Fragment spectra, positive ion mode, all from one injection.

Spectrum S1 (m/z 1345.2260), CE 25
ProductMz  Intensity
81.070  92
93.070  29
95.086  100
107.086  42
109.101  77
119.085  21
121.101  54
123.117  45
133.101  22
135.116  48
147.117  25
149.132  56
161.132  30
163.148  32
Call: Small ions: 163.148 C12H19+, 161.132 C12H17+, 149.132 C11H17+, 147.117 C11H15+, 135.116 C10H15+, 133.101 C10H13+, 123.117 C9H15+, 121.101 C9H13+, 119.085 C9H11+, 109.101 C8H13+, 107.086 C8H11+, 95.086 C7H11+, 93.070 C7H9+, 81.070 C6H9+. Retention time: 18.6 min.

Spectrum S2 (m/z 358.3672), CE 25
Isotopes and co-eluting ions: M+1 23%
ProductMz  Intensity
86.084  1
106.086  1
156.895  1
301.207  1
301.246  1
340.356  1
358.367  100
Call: The ion is C22H48NO2+. This scan alone may not settle the call. Retention time: 18.7 min.

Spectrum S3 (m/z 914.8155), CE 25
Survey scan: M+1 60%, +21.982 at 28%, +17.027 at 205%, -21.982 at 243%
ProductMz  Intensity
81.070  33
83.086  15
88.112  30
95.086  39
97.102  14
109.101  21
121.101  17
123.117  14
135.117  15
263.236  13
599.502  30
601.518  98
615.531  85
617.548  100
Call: The ion is C58H108NO6+. Class: Glycerolipids. Retention time: 18.7 min.
Assigned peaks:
  601.518: C39H69O4+
  599.502: C39H67O4+
  263.236: C18H31O+
  135.117: C10H15+
  123.117: C9H15+
  121.101: C9H13+
  109.101: C8H13+
  97.102: C7H13+
  95.086: C7H11+
  83.086: C6H11+
  81.070: C6H9+

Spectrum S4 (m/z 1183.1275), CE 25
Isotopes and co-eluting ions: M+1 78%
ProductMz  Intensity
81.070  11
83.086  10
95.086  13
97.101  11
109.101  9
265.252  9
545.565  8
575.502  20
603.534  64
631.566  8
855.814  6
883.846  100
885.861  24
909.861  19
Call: Ion formula probably C77H148NO6+. Retention time: 18.7 min.
Assigned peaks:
  885.861: C59H113O4+
  883.846: C59H111O4+
  109.101: C8H13+
  97.101: C7H13+
  95.086: C7H11+
  83.086: C6H11+
  81.070: C6H9+

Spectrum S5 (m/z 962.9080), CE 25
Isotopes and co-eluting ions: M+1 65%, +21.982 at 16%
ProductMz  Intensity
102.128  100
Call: Ion formula probably C61H120NO6+. Retention time: 18.7 min.

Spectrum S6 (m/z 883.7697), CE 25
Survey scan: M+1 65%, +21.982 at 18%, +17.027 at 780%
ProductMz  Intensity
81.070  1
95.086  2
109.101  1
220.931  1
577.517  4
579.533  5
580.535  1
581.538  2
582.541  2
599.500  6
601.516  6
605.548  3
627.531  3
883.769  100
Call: Small ions: 109.101 C8H13+, 95.086 C7H11+, 81.070 C6H9+. Retention time: 18.7 min.

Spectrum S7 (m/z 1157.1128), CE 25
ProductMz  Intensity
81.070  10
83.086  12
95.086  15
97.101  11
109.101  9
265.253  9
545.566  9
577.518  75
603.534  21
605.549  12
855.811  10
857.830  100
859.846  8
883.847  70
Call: Ion formula probably C75H146NO6+. Retention time: 18.7 min.
Assigned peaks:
  883.847: C59H111O4+
  859.846: C57H111O4+
  857.830: C57H109O4+
  265.253: C18H33O+
  109.101: C8H13+
  97.101: C7H13+
  95.086: C7H11+
  83.086: C6H11+
  81.070: C6H9+

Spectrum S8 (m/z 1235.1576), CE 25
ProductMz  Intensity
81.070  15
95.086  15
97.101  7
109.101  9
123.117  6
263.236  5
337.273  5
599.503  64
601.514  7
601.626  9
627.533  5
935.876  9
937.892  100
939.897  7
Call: Small ions: 123.117 C9H15+, 109.101 C8H13+, 97.101 C7H13+, 95.086 C7H11+, 81.070 C6H9+. Retention time: 18.7 min.

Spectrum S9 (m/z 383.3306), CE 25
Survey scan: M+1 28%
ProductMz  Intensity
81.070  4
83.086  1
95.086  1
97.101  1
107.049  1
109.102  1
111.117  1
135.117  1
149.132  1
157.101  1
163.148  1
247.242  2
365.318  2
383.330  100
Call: Likely formula C27H42O ([M+H]+, ion C27H43O+). Class: Steroids and steroid derivatives. Retention time: 18.7 min.
Ranked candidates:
  3,5-cholestadien-7-one, CC(C)CCCC(C)C1CCC2C3C(=O)C=C4C=CCCC4(C)C3CCC12C as [M+H]+, p=0.51
  CC(C)CCCC(C)C1CCC2C3=CC=C4CC(=O)CCC4(C)C3CCC21C as [M+H]+, p=0.13
  7-Oxocholesterol, CC(C)CCCC(C)C1CCC2C3C(=O)C=C4CC(O)CCC4(C)C3CCC12C as [M+H-H2O]+, p=0.04
  CC(C)CCCC(C)C1CCC2C3C(C=O)=C4C=CCCC4(C)C3CCC12C as [M+H]+, p=0.04
  other, p=0.28
Assigned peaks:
  383.330: C27H43O+ precursor
  247.242: C18H31+
  163.148: C12H19+
  157.101: C12H13+
  135.117: C10H15+
  111.117: C8H15+
  109.102: C8H13+
  107.049: C7H7O+
  97.101: C7H13+
  95.086: C7H11+
  83.086: C6H11+
  81.070: C6H9+

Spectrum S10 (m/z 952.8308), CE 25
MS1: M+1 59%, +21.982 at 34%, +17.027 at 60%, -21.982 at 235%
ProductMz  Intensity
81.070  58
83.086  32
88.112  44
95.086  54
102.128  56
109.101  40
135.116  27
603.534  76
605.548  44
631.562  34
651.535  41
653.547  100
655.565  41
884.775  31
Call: Ion formula probably C61H110NO6+. Class: Glycerolipids. Retention time: 18.7 min.
Assigned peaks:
  884.775: C56H102NO6+ (C5H8 lost)
  655.565: C43H75O4+
  651.535: C43H71O4+
  603.534: C39H71O4+
  135.116: C10H15+
  109.101: C8H13+
  95.086: C7H11+
  83.086: C6H11+
  81.070: C6H9+

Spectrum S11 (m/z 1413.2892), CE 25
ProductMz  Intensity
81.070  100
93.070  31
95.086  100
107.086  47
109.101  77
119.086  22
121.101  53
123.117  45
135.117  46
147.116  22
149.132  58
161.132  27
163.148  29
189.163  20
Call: Small ions: 163.148 C12H19+, 161.132 C12H17+, 149.132 C11H17+, 147.116 C11H15+, 135.117 C10H15+, 123.117 C9H15+, 121.101 C9H13+, 119.086 C9H11+, 109.101 C8H13+, 107.086 C8H11+, 95.086 C7H11+, 93.070 C7H9+, 81.070 C6H9+. Retention time: 18.8 min.

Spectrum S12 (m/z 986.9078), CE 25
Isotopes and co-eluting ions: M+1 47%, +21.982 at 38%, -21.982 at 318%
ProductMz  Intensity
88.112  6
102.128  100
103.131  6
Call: Ion formula probably C63H120NO6+. Class: Glycerolipids. This scan alone may not settle the call. Retention time: 18.8 min.

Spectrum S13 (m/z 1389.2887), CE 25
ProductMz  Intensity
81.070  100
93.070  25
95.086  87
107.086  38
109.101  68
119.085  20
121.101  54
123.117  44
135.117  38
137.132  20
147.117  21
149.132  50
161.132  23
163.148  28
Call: Small ions: 163.148 C12H19+, 161.132 C12H17+, 149.132 C11H17+, 147.117 C11H15+, 137.132 C10H17+, 135.117 C10H15+, 123.117 C9H15+, 121.101 C9H13+, 119.085 C9H11+, 109.101 C8H13+, 107.086 C8H11+, 95.086 C7H11+, 93.070 C7H9+, 81.070 C6H9+. Retention time: 18.8 min.

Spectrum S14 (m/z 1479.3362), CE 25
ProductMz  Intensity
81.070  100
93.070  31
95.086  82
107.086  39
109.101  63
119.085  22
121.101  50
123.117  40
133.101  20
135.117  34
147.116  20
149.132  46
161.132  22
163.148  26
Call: Small ions: 163.148 C12H19+, 161.132 C12H17+, 149.132 C11H17+, 147.116 C11H15+, 135.117 C10H15+, 133.101 C10H13+, 123.117 C9H15+, 121.101 C9H13+, 119.085 C9H11+, 109.101 C8H13+, 107.086 C8H11+, 95.086 C7H11+, 93.070 C7H9+, 81.070 C6H9+. Retention time: 18.8 min.

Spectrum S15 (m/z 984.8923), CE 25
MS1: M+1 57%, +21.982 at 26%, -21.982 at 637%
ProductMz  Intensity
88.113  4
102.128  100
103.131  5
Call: Ion formula probably C63H118NO6+. Retention time: 18.8 min.

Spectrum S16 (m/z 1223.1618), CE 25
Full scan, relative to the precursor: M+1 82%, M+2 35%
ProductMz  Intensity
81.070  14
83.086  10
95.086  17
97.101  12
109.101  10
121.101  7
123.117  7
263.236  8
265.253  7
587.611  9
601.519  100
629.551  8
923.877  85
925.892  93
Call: Small ions: 123.117 C9H15+, 121.101 C9H13+, 109.101 C8H13+, 97.101 C7H13+, 95.086 C7H11+, 83.086 C6H11+, 81.070 C6H9+. Retention time: 18.8 min.

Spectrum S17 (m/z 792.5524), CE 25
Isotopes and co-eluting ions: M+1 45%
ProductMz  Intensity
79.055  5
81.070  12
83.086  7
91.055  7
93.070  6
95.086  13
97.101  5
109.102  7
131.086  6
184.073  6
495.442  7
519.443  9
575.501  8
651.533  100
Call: The ion is C45H79NO8P+. Retention time: 18.8 min.

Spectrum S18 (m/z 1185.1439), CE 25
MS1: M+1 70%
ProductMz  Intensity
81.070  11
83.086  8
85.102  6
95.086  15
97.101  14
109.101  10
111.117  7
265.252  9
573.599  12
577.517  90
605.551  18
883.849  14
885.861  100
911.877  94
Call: Ion formula probably C77H150NO6+. Retention time: 18.8 min.
Assigned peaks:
  911.877: C61H115O4+
  885.861: C59H113O4+
  883.849: C59H111O4+
  265.252: C18H33O+
  111.117: C8H15+
  109.101: C8H13+
  97.101: C7H13+
  95.086: C7H11+
  85.102: C6H13+
  83.086: C6H11+
  81.070: C6H9+

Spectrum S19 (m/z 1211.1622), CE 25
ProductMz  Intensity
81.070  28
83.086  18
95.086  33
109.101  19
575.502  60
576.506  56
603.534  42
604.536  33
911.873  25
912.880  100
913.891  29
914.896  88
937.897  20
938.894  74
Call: Small ions: 109.101 C8H13+, 95.086 C7H11+, 83.086 C6H11+, 81.070 C6H9+. Retention time: 18.8 min.

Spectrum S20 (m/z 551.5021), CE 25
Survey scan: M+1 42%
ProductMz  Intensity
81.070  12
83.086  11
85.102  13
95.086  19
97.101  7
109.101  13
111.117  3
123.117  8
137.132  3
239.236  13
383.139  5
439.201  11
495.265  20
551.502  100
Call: The ion is C35H67O4+. Class: Glycerolipids. Retention time: 18.9 min.
Assigned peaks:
  551.502: C35H67O4+ precursor
  137.132: C10H17+
  123.117: C9H15+
  111.117: C8H15+
  109.101: C8H13+
  97.101: C7H13+
  95.086: C7H11+
  85.102: C6H13+
  83.086: C6H11+
  81.070: C6H9+

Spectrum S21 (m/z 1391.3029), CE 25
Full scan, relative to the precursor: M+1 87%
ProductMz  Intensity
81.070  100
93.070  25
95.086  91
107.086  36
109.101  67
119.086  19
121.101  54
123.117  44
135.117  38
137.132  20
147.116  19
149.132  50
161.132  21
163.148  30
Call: Small ions: 163.148 C12H19+, 161.132 C12H17+, 149.132 C11H17+, 147.116 C11H15+, 137.132 C10H17+, 135.117 C10H15+, 123.117 C9H15+, 121.101 C9H13+, 119.086 C9H11+, 109.101 C8H13+, 107.086 C8H11+, 95.086 C7H11+, 93.070 C7H9+, 81.070 C6H9+. Retention time: 18.9 min.

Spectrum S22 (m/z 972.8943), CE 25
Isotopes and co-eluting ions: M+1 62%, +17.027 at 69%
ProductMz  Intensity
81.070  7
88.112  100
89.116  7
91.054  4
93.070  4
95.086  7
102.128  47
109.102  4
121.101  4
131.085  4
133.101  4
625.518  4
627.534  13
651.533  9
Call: Ion formula probably C62H118NO6+. The call may need more than this one scan. Retention time: 19.0 min.
Assigned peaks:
  109.102: C8H13+
  95.086: C7H11+
  91.054: C7H7+
  81.070: C6H9+

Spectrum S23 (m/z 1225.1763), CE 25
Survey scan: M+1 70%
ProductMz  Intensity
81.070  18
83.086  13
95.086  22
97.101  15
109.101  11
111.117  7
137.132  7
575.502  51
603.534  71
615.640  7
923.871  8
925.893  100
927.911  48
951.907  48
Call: Small ions: 137.132 C10H17+, 111.117 C8H15+, 109.101 C8H13+, 97.101 C7H13+, 95.086 C7H11+, 83.086 C6H11+, 81.070 C6H9+. Retention time: 19.0 min.

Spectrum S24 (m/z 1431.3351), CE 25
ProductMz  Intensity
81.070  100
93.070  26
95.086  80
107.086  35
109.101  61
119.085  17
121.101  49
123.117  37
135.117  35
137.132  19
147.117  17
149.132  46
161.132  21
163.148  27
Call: Small ions: 163.148 C12H19+, 161.132 C12H17+, 149.132 C11H17+, 147.117 C11H15+, 137.132 C10H17+, 135.117 C10H15+, 123.117 C9H15+, 121.101 C9H13+, 119.085 C9H11+, 109.101 C8H13+, 107.086 C8H11+, 95.086 C7H11+, 93.070 C7H9+, 81.070 C6H9+. Retention time: 19.0 min.

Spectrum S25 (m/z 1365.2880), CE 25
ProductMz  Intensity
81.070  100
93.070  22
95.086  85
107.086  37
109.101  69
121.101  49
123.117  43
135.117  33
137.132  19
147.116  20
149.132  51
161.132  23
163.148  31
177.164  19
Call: Small ions: 163.148 C12H19+, 161.132 C12H17+, 149.132 C11H17+, 147.116 C11H15+, 137.132 C10H17+, 135.117 C10H15+, 123.117 C9H15+, 121.101 C9H13+, 109.101 C8H13+, 107.086 C8H11+, 95.086 C7H11+, 93.070 C7H9+, 81.070 C6H9+. Retention time: 19.0 min.

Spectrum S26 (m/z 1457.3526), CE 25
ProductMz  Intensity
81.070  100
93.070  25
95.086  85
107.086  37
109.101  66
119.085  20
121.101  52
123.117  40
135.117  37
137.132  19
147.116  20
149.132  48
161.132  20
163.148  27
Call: Small ions: 163.148 C12H19+, 161.132 C12H17+, 149.132 C11H17+, 147.116 C11H15+, 137.132 C10H17+, 135.117 C10H15+, 123.117 C9H15+, 121.101 C9H13+, 119.085 C9H11+, 109.101 C8H13+, 107.086 C8H11+, 95.086 C7H11+, 93.070 C7H9+, 81.070 C6H9+. Retention time: 19.0 min.

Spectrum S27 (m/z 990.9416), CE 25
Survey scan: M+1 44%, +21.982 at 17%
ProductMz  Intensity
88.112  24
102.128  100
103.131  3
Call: Small ions: 102.128 C6H16N+, 88.112 C5H14N+. Retention time: 19.1 min.

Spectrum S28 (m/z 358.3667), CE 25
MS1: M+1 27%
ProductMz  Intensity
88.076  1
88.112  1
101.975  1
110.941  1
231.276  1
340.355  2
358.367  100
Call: Ion formula probably C22H48NO2+. Retention time: 19.1 min.

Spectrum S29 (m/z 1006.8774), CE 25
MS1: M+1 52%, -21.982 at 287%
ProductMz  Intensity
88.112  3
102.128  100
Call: Ion formula probably C63H117NNaO6+. This ion alone may not settle the call. Retention time: 19.1 min.
Assigned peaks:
  102.128: C6H16N+

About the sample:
Source: Mus musculus
Mass spectrometer: Thermo Q Exactive Plus Orbitrap
This injection: method: positive mode, reversed phase C18; material: liver; genotype: wild type; treatment: 24 h fasting, no NAC; chromatography: Reversed phase; ACQUITY UPLC CSH C18 (100 x 2.1mm,1.7um)
Project: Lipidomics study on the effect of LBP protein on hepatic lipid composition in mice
